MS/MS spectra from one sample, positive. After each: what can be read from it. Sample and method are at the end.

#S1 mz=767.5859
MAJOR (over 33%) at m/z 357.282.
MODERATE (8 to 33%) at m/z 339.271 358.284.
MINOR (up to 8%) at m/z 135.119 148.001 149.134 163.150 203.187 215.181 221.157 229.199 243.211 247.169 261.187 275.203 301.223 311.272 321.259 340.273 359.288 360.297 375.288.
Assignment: Tentatively CC(CCC(=O)OC1CCC2(C)C(CCC3C2CC(O)C2(C)C(C(C)CCC(=O)O)CCC32)C1)C1CCC2C3CCC4CC(O)CCC4(C)C3CC(O)C12C or a related isomer (C48H78O7, [M+H]+). Likely class: Steroids and steroid derivatives. Confidence 0.52. Observed at 13.3 min.
Structure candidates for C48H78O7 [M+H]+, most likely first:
CC(CCC(=O)OC1CCC2(C)C(C1)CC(O)C1C2CCC2(C)C(C(C)CCC(=O)O)CCC12)C1CCC2C3C(O)CC4CC(O)CCC4(C)C3CCC12C 0.12
CC(CCC(=O)OC1CCC2(C)C(CCC3C2CC(O)C2(C)C(C(C)CCC(=O)O)CCC32)C1)C1CCC2C3CCC4CC(O)CCC4(C)C3CC(O)C12C 0.08
CC(CCC(=O)O)C1CCC2C3C(O)CC4CC(OC(=O)CCC(C)C5CCC6C7CCC8CC(O)CCC8(C)C7CC(O)C56C)CCC4(C)C3CCC12C 0.03
CC(CCC(=O)OC1CCC2(C)C(C1)CC(O)C1C2CCC2(C)C(C(C)CCC(=O)O)CCC12)C1CCC2C3CC(O)C4CC(O)CCC4(C)C3CCC12C 0.03
CC(CCC(=O)OC1CC2CC(O)CCC2(C)C2CCC3(C)C(C(C)CCC(=O)O)CCC3C12)C1CCC2C3C(O)CC4CC(O)CCC4(C)C3CCC12C 0.03
not listed 0.71

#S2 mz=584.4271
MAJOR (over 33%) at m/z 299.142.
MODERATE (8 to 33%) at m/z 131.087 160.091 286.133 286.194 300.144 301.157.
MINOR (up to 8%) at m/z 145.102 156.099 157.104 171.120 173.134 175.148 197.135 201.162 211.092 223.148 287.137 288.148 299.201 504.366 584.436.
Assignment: Not annotated. Observed at 13.3 min.

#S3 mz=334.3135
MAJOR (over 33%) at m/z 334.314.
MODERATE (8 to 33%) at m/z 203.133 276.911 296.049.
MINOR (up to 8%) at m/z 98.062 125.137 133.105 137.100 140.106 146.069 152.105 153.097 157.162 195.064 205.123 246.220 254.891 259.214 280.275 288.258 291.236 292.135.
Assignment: Tentative composition C22H40NO+. A better scan would help confirm this. Observed at 13.4 min.

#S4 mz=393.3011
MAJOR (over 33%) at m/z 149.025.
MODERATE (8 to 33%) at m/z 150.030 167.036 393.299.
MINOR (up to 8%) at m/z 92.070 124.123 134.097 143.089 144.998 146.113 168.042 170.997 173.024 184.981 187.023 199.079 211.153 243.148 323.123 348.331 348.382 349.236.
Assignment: Tentative composition C22H42NaO4+. A better scan would help confirm this. Much of the strong signal is not assigned to this ion. Observed at 13.4 min.

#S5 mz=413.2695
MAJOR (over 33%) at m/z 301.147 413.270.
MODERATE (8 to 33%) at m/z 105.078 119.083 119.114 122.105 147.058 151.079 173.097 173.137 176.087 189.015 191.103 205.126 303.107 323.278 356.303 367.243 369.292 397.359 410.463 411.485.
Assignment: Tentative composition C24H38NaO4+. A better scan would help confirm this. Much of the strong signal is not assigned to this ion. Observed at 13.4 min.

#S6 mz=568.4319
MAJOR (over 33%) at m/z 119.087 133.103 145.103 157.103 159.119 171.120 173.135 175.149 183.119 197.134.
MODERATE (8 to 33%) at m/z 121.104 131.087 143.088 147.118 158.108 185.133 195.119 199.149 209.134 211.149 223.149 338.264.
Assignment: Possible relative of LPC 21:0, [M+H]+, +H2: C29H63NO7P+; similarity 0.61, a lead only. Observed at 13.5 min.

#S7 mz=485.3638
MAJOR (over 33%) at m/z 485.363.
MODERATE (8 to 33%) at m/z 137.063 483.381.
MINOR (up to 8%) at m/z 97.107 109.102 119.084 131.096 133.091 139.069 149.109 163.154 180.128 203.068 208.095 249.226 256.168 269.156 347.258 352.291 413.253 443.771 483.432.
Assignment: Small ions: 163.154 C6H19N4O+, 109.102 C8H13+. Observed at 13.7 min.

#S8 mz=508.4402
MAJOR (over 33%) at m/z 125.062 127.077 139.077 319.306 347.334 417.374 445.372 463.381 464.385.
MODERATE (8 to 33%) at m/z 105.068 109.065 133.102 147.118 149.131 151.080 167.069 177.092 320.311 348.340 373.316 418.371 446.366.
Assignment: Neutral losses: C2H7N to 463.381, C3H9NO2 to 417.374. Candidate ion formulas, none certain: C31H58NO4+ (score 0.13, explains 84%). Observed at 13.7 min.

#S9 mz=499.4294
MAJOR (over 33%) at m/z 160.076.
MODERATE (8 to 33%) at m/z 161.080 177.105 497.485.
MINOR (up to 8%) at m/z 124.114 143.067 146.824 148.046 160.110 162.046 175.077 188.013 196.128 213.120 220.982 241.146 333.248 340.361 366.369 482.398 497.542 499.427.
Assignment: [M+H]+ of C32H54N2O2; probably N-behenoyl-5-hydroxytryptamide, CCCCCCCCCCCCCCCCCCCCCC(=O)NCCc1c[nH]c2ccc(O)cc12 or a near isomer. Likely class: Indoles and derivatives. Confidence 0.74. Observed at 13.8 min.
Structure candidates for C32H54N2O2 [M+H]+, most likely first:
N-behenoyl-5-hydroxytryptamide, CCCCCCCCCCCCCCCCCCCCCC(=O)NCCc1c[nH]c2ccc(O)cc12 0.45
CCCCCCCCCCCCCCCCCCCCCC(=O)NCCc1c[nH]c2cccc(O)c12 (in silico) 0.03
not listed 0.52

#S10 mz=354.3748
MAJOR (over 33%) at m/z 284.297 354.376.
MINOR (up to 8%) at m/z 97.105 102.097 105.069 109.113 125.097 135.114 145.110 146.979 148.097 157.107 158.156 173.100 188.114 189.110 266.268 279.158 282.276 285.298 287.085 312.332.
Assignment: Tentative composition C23H48NO+. Confidence 0.68. Observed at 13.8 min.

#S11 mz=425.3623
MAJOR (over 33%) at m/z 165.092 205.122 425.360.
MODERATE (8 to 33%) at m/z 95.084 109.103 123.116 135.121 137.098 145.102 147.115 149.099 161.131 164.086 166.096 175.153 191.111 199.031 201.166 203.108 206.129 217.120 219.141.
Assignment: Small ions: 145.102 C11H13+, 109.103 C8H13+. Observed at 13.8 min.

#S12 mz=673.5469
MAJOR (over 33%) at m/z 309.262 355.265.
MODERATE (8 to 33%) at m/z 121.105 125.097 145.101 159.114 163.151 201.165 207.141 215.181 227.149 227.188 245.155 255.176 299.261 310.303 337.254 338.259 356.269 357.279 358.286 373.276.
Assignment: Tentatively CCCCCCCCC=CCCCCCCCC(=O)OC1CCC2(C)C(C1)CC(O)C1C2CC(O)C2(C)C(C(C)CCC(=O)O)CCC12 or a related isomer (C42H72O6, [M+H]+). A better scan would help confirm this. Confidence 0.55. Observed at 13.9 min.

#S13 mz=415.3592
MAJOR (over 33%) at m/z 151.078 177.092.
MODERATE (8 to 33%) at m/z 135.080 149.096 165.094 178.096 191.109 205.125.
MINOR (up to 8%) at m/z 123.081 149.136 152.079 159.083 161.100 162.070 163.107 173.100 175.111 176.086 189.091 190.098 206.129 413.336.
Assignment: Tentative composition C28H47O2+. A better scan would help confirm this. Much of the strong signal is not assigned to this ion. Observed at 14.0 min.

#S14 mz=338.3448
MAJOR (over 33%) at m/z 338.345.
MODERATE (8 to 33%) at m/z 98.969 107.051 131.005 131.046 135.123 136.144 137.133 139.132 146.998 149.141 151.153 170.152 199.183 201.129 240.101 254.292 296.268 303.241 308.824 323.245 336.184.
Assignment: Tentative composition C22H44NO+. A better scan would help confirm this. Much of the strong signal is not assigned to this ion. Observed at 14.0 min.

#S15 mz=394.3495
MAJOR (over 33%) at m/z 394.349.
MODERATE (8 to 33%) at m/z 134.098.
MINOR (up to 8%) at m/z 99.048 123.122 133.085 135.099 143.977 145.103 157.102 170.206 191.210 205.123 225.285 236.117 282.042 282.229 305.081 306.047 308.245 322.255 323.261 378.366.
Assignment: [M+H]+ of C28H43N; best candidate, uncertain: DODPA, CC(C)(C)CC(C)(C)c1ccc(Nc2ccc(C(C)(C)CC(C)(C)C)cc2)cc1. Likely class: Benzene and substituted derivatives. Confidence 0.51. Observed at 14.1 min.
Structure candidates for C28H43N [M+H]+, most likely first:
DODPA, CC(C)(C)CC(C)(C)c1ccc(Nc2ccc(C(C)(C)CC(C)(C)C)cc2)cc1 0.51
not listed 0.49

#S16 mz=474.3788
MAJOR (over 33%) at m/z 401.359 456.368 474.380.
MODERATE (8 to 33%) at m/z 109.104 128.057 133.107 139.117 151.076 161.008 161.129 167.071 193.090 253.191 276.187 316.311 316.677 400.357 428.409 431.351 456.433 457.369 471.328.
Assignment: Neutral losses: H2O to 456.368. Tentative composition C26H52NO6+. Observed at 14.2 min.

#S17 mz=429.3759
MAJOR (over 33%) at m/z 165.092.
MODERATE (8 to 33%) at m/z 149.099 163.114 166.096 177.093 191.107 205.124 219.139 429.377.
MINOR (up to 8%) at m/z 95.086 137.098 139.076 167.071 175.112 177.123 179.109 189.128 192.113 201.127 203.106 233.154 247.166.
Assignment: The ion is C29H49O2+. A better scan would help confirm this. Confidence 0.97. Observed at 14.3 min.

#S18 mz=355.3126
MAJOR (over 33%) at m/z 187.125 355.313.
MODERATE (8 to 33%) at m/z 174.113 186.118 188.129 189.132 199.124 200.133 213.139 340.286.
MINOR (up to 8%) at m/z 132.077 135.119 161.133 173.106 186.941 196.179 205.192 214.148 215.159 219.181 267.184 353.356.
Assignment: Tentative composition C24H39N2+. A better scan would help confirm this. Confidence 0.76. Observed at 14.4 min.

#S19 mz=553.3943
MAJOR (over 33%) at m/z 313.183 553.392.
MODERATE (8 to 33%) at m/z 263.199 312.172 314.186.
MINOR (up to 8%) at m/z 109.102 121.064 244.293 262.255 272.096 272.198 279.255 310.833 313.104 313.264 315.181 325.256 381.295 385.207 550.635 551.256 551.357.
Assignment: Tentative composition C30H58NaO5S+. Confidence 0.67. Observed at 14.4 min.
Structure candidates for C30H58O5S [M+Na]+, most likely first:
Didodecyl 3,3'-sulphinylbispropionate, CCCCCCCCCCCCOC(=O)CC[S+]([O-])CCC(=O)OCCCCCCCCCCCC 0.35
not listed 0.65

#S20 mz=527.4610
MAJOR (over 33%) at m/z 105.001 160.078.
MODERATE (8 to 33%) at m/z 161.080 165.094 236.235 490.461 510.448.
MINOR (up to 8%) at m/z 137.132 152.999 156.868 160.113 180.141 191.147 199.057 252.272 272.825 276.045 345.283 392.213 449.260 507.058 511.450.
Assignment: Tentative composition C34H59N2O2+. A better scan would help confirm this. Much of the strong signal is not assigned to this ion. Observed at 14.4 min.

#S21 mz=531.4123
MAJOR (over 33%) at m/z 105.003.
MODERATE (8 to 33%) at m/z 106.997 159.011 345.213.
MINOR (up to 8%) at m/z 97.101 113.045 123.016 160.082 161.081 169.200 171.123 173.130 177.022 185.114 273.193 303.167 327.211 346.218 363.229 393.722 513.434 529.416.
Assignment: The ion is C30H59O5S+. A better scan would help confirm this. Much of the strong signal is not assigned to this ion. Observed at 14.4 min.

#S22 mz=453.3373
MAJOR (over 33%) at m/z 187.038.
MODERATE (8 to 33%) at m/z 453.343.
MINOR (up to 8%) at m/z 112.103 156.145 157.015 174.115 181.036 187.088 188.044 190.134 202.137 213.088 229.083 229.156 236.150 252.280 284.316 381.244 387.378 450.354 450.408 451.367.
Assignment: Tentative composition C30H45O3+. A better scan would help confirm this. Confidence 0.68. Observed at 14.4 min.

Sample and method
Organism: Homo sapiens
Acquired on: maXis
Study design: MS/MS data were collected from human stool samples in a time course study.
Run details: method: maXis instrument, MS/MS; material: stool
Study: Human Stool Study from Human Stool
Repository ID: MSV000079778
